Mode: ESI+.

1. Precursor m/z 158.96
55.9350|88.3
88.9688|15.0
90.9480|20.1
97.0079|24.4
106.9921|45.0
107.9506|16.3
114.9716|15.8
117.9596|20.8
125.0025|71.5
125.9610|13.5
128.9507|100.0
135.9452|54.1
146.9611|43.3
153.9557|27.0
Likely inorganic or metal-containing ion. (p = 0.80). Elutes at 189 s.

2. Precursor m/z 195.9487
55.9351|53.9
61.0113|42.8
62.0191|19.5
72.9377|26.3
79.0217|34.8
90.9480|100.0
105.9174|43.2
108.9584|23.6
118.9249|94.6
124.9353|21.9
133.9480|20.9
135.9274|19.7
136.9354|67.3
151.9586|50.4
Likely inorganic or metal-containing ion. (p = 0.80). Elutes at 189 s.

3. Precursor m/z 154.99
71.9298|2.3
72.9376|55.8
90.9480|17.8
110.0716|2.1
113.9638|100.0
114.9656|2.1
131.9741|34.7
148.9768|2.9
Likely inorganic or metal-containing ion. (p = 0.80). Elutes at 190 s.

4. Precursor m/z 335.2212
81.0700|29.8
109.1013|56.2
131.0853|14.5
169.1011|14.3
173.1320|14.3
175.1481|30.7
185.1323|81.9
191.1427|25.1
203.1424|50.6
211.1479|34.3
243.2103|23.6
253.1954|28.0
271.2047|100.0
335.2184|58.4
Small ions: 131.0853 C10H11+, 109.1013 C8H13+, 81.0700 C6H9+. Formula: undetermined. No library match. Elutes at 190 s.

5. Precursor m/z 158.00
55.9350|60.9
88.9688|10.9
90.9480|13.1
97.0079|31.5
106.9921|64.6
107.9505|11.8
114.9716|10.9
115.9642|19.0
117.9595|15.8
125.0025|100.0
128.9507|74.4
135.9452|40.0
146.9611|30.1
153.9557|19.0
Likely inorganic or metal-containing ion. (p = 0.80). Elutes at 190 s.

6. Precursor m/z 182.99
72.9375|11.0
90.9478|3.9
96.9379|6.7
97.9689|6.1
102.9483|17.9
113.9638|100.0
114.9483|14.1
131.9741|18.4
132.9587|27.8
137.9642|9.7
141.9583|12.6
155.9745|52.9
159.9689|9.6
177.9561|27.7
Likely inorganic or metal-containing ion. (p = 0.80). Elutes at 191 s.

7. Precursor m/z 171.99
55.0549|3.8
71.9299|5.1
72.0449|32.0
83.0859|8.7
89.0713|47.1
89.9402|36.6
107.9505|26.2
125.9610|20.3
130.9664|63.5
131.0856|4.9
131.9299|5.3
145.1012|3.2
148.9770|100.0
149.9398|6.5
Likely inorganic or metal-containing ion. (p = 0.80). Elutes at 191 s.

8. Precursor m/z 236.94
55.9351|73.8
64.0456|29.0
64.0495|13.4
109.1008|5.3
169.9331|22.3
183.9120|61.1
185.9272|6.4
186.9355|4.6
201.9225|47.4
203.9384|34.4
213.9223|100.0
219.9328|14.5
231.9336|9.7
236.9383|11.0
Likely inorganic or metal-containing ion. (p = 0.80). Elutes at 191 s.

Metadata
Organism: Euphorbiaceae
Mass spectrometer: Q-Exactive Plus
Study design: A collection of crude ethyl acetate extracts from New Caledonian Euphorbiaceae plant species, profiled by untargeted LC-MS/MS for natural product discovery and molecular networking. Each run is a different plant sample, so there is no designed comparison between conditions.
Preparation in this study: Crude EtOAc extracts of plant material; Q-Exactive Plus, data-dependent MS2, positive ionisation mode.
Method: Q-Exactive Plus, ddMS2, positive mode
Setting: New Caledonia
Material: plant crude extract
Extract: ethyl acetate
Project: New Caledonian Euphorbiaceae part1
MassIVE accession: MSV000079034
